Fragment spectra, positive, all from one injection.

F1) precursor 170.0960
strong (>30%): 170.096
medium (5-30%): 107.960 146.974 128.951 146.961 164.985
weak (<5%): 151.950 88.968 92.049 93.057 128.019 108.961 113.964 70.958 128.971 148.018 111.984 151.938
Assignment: Likely inorganic or metal-containing ion. Estimated probability 0.80. It comes off at 900 s.

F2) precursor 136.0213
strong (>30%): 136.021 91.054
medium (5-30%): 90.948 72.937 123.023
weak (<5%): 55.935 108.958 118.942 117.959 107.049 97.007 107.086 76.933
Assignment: Likely inorganic or metal-containing ion. A better scan would help confirm this. Estimated probability 0.78. It comes off at 900 s.

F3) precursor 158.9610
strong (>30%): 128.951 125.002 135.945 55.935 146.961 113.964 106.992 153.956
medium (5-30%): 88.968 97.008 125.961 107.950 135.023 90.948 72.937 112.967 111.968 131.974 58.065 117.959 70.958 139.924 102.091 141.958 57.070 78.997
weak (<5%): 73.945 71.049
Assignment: Likely inorganic or metal-containing ion. Estimated probability 0.80. It comes off at 900 s.

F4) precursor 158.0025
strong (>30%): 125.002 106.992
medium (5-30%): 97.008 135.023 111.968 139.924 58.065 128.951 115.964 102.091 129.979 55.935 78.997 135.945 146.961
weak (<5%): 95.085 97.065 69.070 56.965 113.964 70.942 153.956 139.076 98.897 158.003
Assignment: Unassigned. It comes off at 899 s.

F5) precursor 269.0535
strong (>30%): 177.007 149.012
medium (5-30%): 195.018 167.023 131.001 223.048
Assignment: Likely metal adduct ion. Estimated probability 0.77. It comes off at 900 s.

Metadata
Source given for the study: Mammalia
MS platform: Q Exactive
Method: LC-MS/MS, Q Exactive, DDA
Study: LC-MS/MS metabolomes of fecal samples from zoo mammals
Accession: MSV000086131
